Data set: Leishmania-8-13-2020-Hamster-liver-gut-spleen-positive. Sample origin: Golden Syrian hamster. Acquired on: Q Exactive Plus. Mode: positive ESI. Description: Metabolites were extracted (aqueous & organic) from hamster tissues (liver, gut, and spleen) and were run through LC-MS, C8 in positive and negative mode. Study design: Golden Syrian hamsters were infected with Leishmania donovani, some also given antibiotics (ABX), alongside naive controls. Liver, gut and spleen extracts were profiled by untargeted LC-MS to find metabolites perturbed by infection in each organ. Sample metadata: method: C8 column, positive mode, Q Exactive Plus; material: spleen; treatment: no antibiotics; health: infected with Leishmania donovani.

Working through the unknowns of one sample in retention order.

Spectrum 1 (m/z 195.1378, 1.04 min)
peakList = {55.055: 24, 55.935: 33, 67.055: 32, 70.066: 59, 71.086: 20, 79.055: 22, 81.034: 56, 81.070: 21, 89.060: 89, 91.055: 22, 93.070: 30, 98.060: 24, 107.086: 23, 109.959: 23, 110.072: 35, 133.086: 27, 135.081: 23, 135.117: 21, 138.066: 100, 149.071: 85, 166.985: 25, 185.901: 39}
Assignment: Neutral losses: C2H4O2 to 135.117. By mass alone: 138.066 C6H8N3O+, 135.117 C10H15+, 107.086 C8H11+, 93.070 C7H9+, 91.055 C7H7+, 89.060 C4H9O2+, 81.070 C6H9+, 81.034 C5H5O+, 79.055 C6H7+, 71.086 C5H11+, 67.055 C5H7+, 55.055 C4H7+. Often a marker: 91.055 (benzyl or tropylium), 89.060 (polyethylene glycol unit); isomers are possible.

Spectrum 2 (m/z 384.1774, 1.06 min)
peakList = {60.082: (12, "C3H10N+"), 70.066: (9, "C4H8N+"), 71.073: 3, 79.055: 3, 81.070: (13, "C6H9+"), 84.081: (5, "C5H10N+"), 86.097: (38, "C5H12N+"), 104.107: (67, "C5H14NO+"), 110.071: 5, 125.000: (25, "C2H6O4P+"), 136.062: (18, "C4H10NO4+"), 148.062: 4, 162.077: (34, "C6H12NO4+"), 174.038: 6, 184.073: (94, "C5H15NO4P+"), 188.057: (10, "C7H10NO5+ (C8H21O3P lost)"), 192.051: 17, 206.067: 6, 234.061: 10, 252.072: 100, 366.167: (6, "C15H29NO7P+ (H2O lost)"), 384.177: (38, "C15H31NO8P+ precursor")}
Assignment: Tentative composition C15H31NO8P+. Likely class: Glycerophospholipids.

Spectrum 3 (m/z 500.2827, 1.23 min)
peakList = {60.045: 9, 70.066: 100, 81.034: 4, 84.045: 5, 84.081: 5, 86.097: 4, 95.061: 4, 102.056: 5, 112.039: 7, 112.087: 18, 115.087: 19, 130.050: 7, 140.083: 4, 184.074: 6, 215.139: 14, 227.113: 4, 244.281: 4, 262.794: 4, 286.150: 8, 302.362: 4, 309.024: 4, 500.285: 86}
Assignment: By mass alone: 130.050 C5H8NO3+, 115.087 C5H11N2O+, 112.087 C5H10N3+, 112.039 C5H6NO2+, 102.056 C4H8NO2+, 84.045 C4H6NO+, 70.066 C4H8N+, 60.045 C2H6NO+. Often a marker: 70.066 (proline immonium); isomers are possible.

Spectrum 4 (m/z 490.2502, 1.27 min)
peakList = {70.029: (6, "C3H4NO+"), 70.066: (16, "C4H8N+"), 72.081: (7, "C4H10N+"), 86.097: (100, "C5H12N+"), 141.066: (41, "C6H9N2O2+"), 145.127: 5, 152.056: (7, "C4H10NO5+"), 157.133: (14, "C8H17N2O+"), 159.077: (27, "C6H11N2O3+"), 185.128: (11, "C9H17N2O2+"), 187.071: (58, "C7H11N2O4+"), 212.103: (8, "C9H14N3O3+"), 233.149: 13, 258.108: (89, "C10H16N3O5+"), 286.174: (7, "C8H24N5O6+"), 315.832: 5, 325.187: 11, 343.198: 26, 371.193: (25, "C16H27N4O6+ (C4H9NO3 lost)"), 472.241: (11, "C20H34N5O8+ (H2O lost)")}
Assignment: Likely formula C20H35N5O9 ([M+H]+, ion C20H36N5O9+).

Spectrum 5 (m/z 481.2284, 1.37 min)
peakList = {70.066: (100, "C4H8N+"), 74.061: (8, "C3H8NO+"), 84.045: 4, 84.081: 3, 91.054: (6, "C7H7+"), 98.061: 3, 119.049: (4, "C8H7O+"), 126.091: 3, 136.076: (25, "C8H10NO+"), 171.113: (12, "C8H15N2O2+"), 185.092: 3, 199.107: (7, "C9H15N2O3+"), 203.103: (11, "C8H15N2O4+"), 212.974: 3, 221.114: (7, "C8H17N2O5+"), 233.128: (8, "C13H17N2O2+"), 261.123: (11, "C14H17N2O3+"), 318.165: (11, "C13H24N3O6+ (C9H9NO2 lost)"), 362.171: (4, "C18H24N3O5+ (C4H9NO3 lost)"), 435.387: 3, 463.214: 3, 481.230: (23, "C22H33N4O8+ precursor")}
Assignment: Likely formula C22H32N4O8 ([M+H]+, ion C22H33N4O8+). Likely class: Polypeptides. This scan alone may not settle the call.

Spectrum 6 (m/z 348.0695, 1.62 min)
peakList = {69.034: 3, 70.066: (7, "C4H8N+"), 72.081: 3, 81.034: (7, "C5H5O+"), 84.081: 3, 85.029: 3, 85.866: 2, 86.097: (5, "C5H12N+"), 97.029: 3, 98.985: (6, "H4O4P+"), 110.072: 3, 136.062: (100, "C5H6N5+"), 152.057: 79, 153.041: 6, 208.882: 3, 226.895: 3, 330.079: 8, 342.848: 2, 348.074: (11, "C10H15N5O7P+ precursor")}
Assignment: [M+H]+ of C10H14N5O7P; probably 3'-AMP, Nc1ncnc2c1ncn2C1OC(CO)C(OP(=O)(O)O)C1O or a near isomer. Likely class: Purine nucleotides.
Structure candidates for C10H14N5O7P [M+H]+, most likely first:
3'-AMP, Nc1ncnc2c1ncn2C1OC(CO)C(OP(=O)(O)O)C1O: 44%
2'-Adenylic acid, Nc1ncnc2c1ncn2C1OC(CO)C(O)C1OP(=O)(O)O: 14%
adenosine 5'-monophosphate, Nc1ncnc2c1ncn2C1OC(COP(=O)(O)O)C(O)C1O: 5%
none of these: 37%

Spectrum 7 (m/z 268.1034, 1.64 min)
peakList = {69.070: 3, 70.066: (9, "C4H8N+ (C6H6N4O4 lost)"), 84.045: 3, 86.097: 4, 95.061: (19, "C5H7N2+ (C5H7N3O4 lost)"), 112.087: (5, "C5H10N3+ (C5H4N2O4 lost)"), 129.091: 2, 136.062: (100, "C5H6N5+ (C5H8O4 lost)"), 154.942: 3, 172.952: 4, 186.931: 3, 193.910: 3, 209.079: 4, 221.165: 3, 221.907: 3, 244.935: 3, 244.971: 3, 251.175: 7, 268.104: (8, "C10H14N5O4+ precursor")}
Assignment: Tentatively Adenosine, Nc1ncnc2c1ncn2C1OC(CO)C(O)C1O or a related isomer (C10H13N5O4, [M+H]+).
Structure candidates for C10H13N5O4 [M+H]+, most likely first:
Adenosine, Nc1ncnc2c1ncn2C1OC(CO)C(O)C1O: 16%
none of these: 84%

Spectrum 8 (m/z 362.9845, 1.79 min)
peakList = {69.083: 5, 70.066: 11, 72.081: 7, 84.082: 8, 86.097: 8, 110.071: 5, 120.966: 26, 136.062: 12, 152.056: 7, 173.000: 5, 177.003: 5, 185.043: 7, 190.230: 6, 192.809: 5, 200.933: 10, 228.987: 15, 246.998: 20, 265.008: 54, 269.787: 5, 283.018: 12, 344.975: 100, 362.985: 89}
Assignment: Neutral losses: H2O to 344.975, H3PO4 to 265.008, C6H10O5 to 200.933. By mass alone: 110.071 C5H8N3+, 86.097 C5H12N+, 84.082 C5H10N+, 72.081 C4H10N+, 70.066 C4H8N+. Formula candidates: C11H13BrClN4O3+, score 0.09.

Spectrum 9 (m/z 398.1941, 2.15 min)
peakList = {58.066: 2, 60.045: (4, "C2H6NO+"), 60.081: (14, "C3H10N+"), 67.055: 3, 70.066: (17, "C4H8N+"), 71.073: 4, 72.081: (4, "C4H10N+"), 84.045: 3, 84.081: (9, "C5H10N+"), 86.097: (60, "C5H12N+"), 95.086: (17, "C7H11+"), 98.985: 2, 104.107: (100, "C5H14NO+"), 110.072: 10, 120.081: 3, 125.000: (24, "C2H6O4P+"), 129.102: 6, 131.082: 3, 184.073: (94, "C5H15NO4P+"), 215.127: (4, "C11H19O4+ (C5H14NO4P lost)"), 380.183: (6, "C16H31NO7P+ (H2O lost)"), 398.193: (51, "C16H33NO8P+ precursor")}
Assignment: Tentatively the lipid LPC 8:1;O (C16H32NO8P, [M+H]+).

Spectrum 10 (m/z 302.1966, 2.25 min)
peakList = {55.055: (4, "C4H7+"), 60.081: (12, "C3H10N+"), 69.070: (4, "C5H9+"), 70.066: (11, "C4H8N+"), 72.081: (11, "C4H10N+"), 79.055: (5, "C6H7+"), 81.070: (86, "C6H9+"), 84.081: (9, "C5H10N+"), 85.029: (19, "C4H5O2+"), 86.097: (69, "C5H12N+"), 99.081: (76, "C6H11O+"), 120.081: (6, "C8H10N+ (C7H18O5 lost)"), 129.102: 5, 132.102: (4, "C6H14NO2+ (C9H14O3 lost)"), 143.118: 11, 145.050: 3, 171.113: 8, 184.073: 3, 189.124: 6, 199.181: 6, 243.122: (8, "C12H19O5+ (C3H9N lost)"), 302.196: (100, "C15H28NO5+ precursor")}
Assignment: Likely formula C15H27NO5 ([M+H]+, ion C15H28NO5+).
Structure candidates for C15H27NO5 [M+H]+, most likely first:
CC1CCCC(CC(=O)OC(CC(=O)[O-])C[N+](C)(C)C)O1 (in silico): 12%
none of these: 88%

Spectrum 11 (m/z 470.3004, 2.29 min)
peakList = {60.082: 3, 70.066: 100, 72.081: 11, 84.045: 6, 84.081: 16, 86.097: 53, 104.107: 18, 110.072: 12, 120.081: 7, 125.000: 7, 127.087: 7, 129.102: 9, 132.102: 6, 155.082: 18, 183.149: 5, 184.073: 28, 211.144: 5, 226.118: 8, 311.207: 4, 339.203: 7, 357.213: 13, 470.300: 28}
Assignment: Formula candidates: C27H40N3O4+, score 0.64. The first would be C27H39N3O4 as [M+H]+. Under C27H40N3O4+: peaks explained: 226.118 C10H16N3O3+, 211.144 C11H19N2O2+, 183.149 C10H19N2O+, 155.082 C7H11N2O2+, 132.102 C6H14NO2+, 129.102 C6H13N2O+, 127.087 C6H11N2O+, 120.081 C8H10N+, 110.072 C5H8N3+, 104.107 C5H14NO+, 86.097 C5H12N+, 84.081 C5H10N+, 84.045 C4H6NO+, 72.081 C4H10N+, 70.066 C4H8N+.

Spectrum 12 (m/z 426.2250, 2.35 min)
peakList = {55.055: 1, 56.050: 2, 60.082: (14, "C3H10N+"), 67.055: (5, "C5H7+"), 70.066: (7, "C4H8N+"), 71.074: 4, 72.081: 2, 79.055: 1, 81.070: (8, "C6H9+"), 84.081: 3, 86.097: (51, "C5H12N+"), 91.055: 1, 98.985: 3, 104.053: 1, 104.107: (91, "C5H14NO+"), 110.072: 2, 120.081: 2, 125.000: (26, "C2H6O4P+"), 184.073: (100, "C5H15NO4P+"), 243.159: 2, 408.214: (6, "C18H35NO7P+ (H2O lost)"), 426.225: (48, "C18H37NO8P+ precursor")}
Assignment: Tentatively the lipid LPC 10:1;O (C18H36NO8P, [M+H]+).

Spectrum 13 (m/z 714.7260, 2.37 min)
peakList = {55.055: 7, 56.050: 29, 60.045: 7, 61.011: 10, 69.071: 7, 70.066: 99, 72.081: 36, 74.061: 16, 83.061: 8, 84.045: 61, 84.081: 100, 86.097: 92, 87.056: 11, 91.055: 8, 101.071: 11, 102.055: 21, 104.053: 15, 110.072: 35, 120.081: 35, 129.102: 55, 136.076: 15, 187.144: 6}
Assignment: By mass alone: 120.081 C8H10N+, 102.055 C4H8NO2+, 101.071 C4H9N2O+, 91.055 C7H7+, 87.056 C3H7N2O+, 86.097 C5H12N+, 84.081 C5H10N+, 84.045 C4H6NO+, 83.061 C4H7N2+, 74.061 C3H8NO+, 72.081 C4H10N+, 70.066 C4H8N+, 69.071 C5H9+, 60.045 C2H6NO+, 56.050 C3H6N+, 55.055 C4H7+. Often a marker: 120.081 (phenylalanine immonium), 86.097 (leucine or isoleucine immonium), 84.081 (lysine or pipecolate immonium); isomers are possible.

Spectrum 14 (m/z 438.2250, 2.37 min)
peakList = {58.066: 1, 60.081: (13, "C3H10N+"), 67.055: 2, 70.066: 3, 71.074: 4, 72.081: 2, 79.055: 2, 81.070: 1, 83.050: 1, 84.081: 2, 86.097: (50, "C5H12N+"), 91.055: 1, 93.070: 2, 98.984: 2, 104.107: (95, "C5H14NO+"), 107.086: 1, 110.072: 2, 125.000: (24, "C2H6O4P+"), 135.117: 2, 184.073: (100, "C5H15NO4P+"), 420.214: (6, "C19H35NO7P+ (H2O lost)"), 438.225: (51, "C19H37NO8P+ precursor")}
Assignment: Likely formula C19H36NO8P ([M+H]+, ion C19H37NO8P+). Likely class: Glycerophospholipids.

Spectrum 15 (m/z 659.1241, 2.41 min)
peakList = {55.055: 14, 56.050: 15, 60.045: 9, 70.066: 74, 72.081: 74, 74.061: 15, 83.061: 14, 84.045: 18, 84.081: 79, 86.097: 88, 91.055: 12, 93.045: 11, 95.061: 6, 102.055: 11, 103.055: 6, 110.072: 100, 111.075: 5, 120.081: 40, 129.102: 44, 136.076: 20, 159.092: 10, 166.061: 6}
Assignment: By mass alone: 159.092 C10H11N2+, 120.081 C8H10N+, 103.055 C8H7+, 102.055 C4H8NO2+, 95.061 C5H7N2+, 93.045 C5H5N2+, 91.055 C7H7+, 86.097 C5H12N+, 84.081 C5H10N+, 84.045 C4H6NO+, 83.061 C4H7N2+, 74.061 C3H8NO+, 72.081 C4H10N+, 70.066 C4H8N+, 60.045 C2H6NO+, 56.050 C3H6N+, 55.055 C4H7+. Often a marker: 120.081 (phenylalanine immonium), 86.097 (leucine or isoleucine immonium), 84.081 (lysine or pipecolate immonium); isomers are possible.

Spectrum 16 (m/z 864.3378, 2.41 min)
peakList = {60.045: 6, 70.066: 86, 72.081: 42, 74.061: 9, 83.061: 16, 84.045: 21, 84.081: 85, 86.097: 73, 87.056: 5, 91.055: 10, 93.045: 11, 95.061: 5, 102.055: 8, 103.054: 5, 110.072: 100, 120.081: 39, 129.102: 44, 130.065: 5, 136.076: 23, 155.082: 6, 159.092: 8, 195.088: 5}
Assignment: By mass alone: 159.092 C10H11N2+, 130.065 C9H8N+, 120.081 C8H10N+, 103.054 C8H7+, 102.055 C4H8NO2+, 93.045 C5H5N2+, 91.055 C7H7+, 86.097 C5H12N+, 84.081 C5H10N+, 84.045 C4H6NO+, 83.061 C4H7N2+, 74.061 C3H8NO+, 72.081 C4H10N+, 70.066 C4H8N+, 60.045 C2H6NO+. Often a marker: 120.081 (phenylalanine immonium), 86.097 (leucine or isoleucine immonium), 84.081 (lysine or pipecolate immonium); isomers are possible.

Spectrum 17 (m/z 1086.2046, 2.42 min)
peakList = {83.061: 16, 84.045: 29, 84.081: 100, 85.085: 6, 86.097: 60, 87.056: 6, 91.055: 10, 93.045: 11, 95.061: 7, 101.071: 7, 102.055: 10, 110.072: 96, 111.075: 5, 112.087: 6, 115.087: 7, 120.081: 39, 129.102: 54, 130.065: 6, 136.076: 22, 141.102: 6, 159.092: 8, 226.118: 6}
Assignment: By mass alone: 159.092 C10H11N2+, 130.065 C9H8N+, 120.081 C8H10N+, 115.087 C5H11N2O+, 112.087 C5H10N3+, 102.055 C4H8NO2+, 101.071 C4H9N2O+, 95.061 C5H7N2+, 93.045 C5H5N2+, 91.055 C7H7+, 87.056 C3H7N2O+, 86.097 C5H12N+, 84.081 C5H10N+, 84.045 C4H6NO+, 83.061 C4H7N2+. Often a marker: 120.081 (phenylalanine immonium), 86.097 (leucine or isoleucine immonium), 84.081 (lysine or pipecolate immonium); isomers are possible.

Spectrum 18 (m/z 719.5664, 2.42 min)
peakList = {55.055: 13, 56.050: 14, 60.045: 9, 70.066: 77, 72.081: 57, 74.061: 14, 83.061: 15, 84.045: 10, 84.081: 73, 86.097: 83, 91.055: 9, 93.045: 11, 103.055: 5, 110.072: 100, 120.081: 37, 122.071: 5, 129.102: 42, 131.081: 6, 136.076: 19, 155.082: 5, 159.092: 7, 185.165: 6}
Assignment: By mass alone: 159.092 C10H11N2+, 131.081 C5H11N2O2+, 122.071 C6H8N3+, 120.081 C8H10N+, 103.055 C8H7+, 93.045 C5H5N2+, 91.055 C7H7+, 86.097 C5H12N+, 84.081 C5H10N+, 84.045 C4H6NO+, 83.061 C4H7N2+, 74.061 C3H8NO+, 72.081 C4H10N+, 70.066 C4H8N+, 60.045 C2H6NO+, 56.050 C3H6N+, 55.055 C4H7+. Often a marker: 120.081 (phenylalanine immonium), 86.097 (leucine or isoleucine immonium), 84.081 (lysine or pipecolate immonium); isomers are possible.

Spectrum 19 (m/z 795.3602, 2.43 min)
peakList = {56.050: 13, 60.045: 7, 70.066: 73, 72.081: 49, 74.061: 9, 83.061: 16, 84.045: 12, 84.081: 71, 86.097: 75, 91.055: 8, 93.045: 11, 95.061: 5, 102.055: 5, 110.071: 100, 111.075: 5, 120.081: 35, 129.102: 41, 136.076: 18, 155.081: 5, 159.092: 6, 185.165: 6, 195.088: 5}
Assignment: By mass alone: 159.092 C10H11N2+, 120.081 C8H10N+, 110.071 C5H8N3+, 102.055 C4H8NO2+, 93.045 C5H5N2+, 91.055 C7H7+, 86.097 C5H12N+, 84.081 C5H10N+, 84.045 C4H6NO+, 83.061 C4H7N2+, 74.061 C3H8NO+, 72.081 C4H10N+, 70.066 C4H8N+, 60.045 C2H6NO+, 56.050 C3H6N+. Often a marker: 120.081 (phenylalanine immonium), 110.071 (histidine immonium), 86.097 (leucine or isoleucine immonium); isomers are possible.

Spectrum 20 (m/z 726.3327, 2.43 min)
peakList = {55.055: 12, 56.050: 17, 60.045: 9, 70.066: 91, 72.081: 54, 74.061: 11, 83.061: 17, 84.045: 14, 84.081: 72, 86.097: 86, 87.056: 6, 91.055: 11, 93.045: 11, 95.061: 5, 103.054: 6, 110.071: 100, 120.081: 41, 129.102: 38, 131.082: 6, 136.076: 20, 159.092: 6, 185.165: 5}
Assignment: By mass alone: 159.092 C10H11N2+, 131.082 C5H11N2O2+, 120.081 C8H10N+, 110.071 C5H8N3+, 103.054 C8H7+, 95.061 C5H7N2+, 93.045 C5H5N2+, 91.055 C7H7+, 87.056 C3H7N2O+, 86.097 C5H12N+, 84.081 C5H10N+, 84.045 C4H6NO+, 83.061 C4H7N2+, 74.061 C3H8NO+, 72.081 C4H10N+, 70.066 C4H8N+, 60.045 C2H6NO+, 56.050 C3H6N+, 55.055 C4H7+. Often a marker: 120.081 (phenylalanine immonium), 110.071 (histidine immonium), 86.097 (leucine or isoleucine immonium); isomers are possible.

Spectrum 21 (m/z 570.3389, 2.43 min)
peakList = {55.055: 1, 56.050: 1, 60.081: (13, "C3H10N+"), 67.055: 2, 70.066: 2, 71.074: 4, 72.082: 1, 84.081: 2, 86.097: (47, "C5H12N+"), 98.985: 3, 104.107: (70, "C5H14NO+"), 110.072: 2, 120.081: 1, 125.000: (26, "C2H6O4P+"), 129.102: 1, 184.073: (100, "C5H15NO4P+"), 412.209: (9, "C17H35NO8P+ (C9H18O2 lost)"), 452.240: (6, "C20H39NO8P+ (C6H14O2 lost)"), 516.306: 2, 534.319: (8, "C26H49NO8P+ (2 H2O lost)"), 552.330: (12, "C26H51NO9P+ (H2O lost)"), 570.340: (16, "C26H53NO10P+ precursor")}
Assignment: Tentatively the lipid LPC 18:1;O3 (C26H52NO10P, [M+H]+). This scan alone may not settle the call.

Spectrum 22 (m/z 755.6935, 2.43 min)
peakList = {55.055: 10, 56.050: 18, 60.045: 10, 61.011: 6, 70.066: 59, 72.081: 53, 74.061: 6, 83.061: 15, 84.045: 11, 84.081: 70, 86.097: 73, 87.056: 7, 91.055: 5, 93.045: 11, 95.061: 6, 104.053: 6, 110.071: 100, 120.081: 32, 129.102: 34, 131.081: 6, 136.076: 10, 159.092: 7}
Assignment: By mass alone: 159.092 C10H11N2+, 131.081 C5H11N2O2+, 120.081 C8H10N+, 110.071 C5H8N3+, 95.061 C5H7N2+, 93.045 C5H5N2+, 91.055 C7H7+, 87.056 C3H7N2O+, 86.097 C5H12N+, 84.081 C5H10N+, 84.045 C4H6NO+, 83.061 C4H7N2+, 74.061 C3H8NO+, 72.081 C4H10N+, 70.066 C4H8N+, 60.045 C2H6NO+, 56.050 C3H6N+, 55.055 C4H7+. Often a marker: 120.081 (phenylalanine immonium), 110.071 (histidine immonium), 86.097 (leucine or isoleucine immonium); isomers are possible.
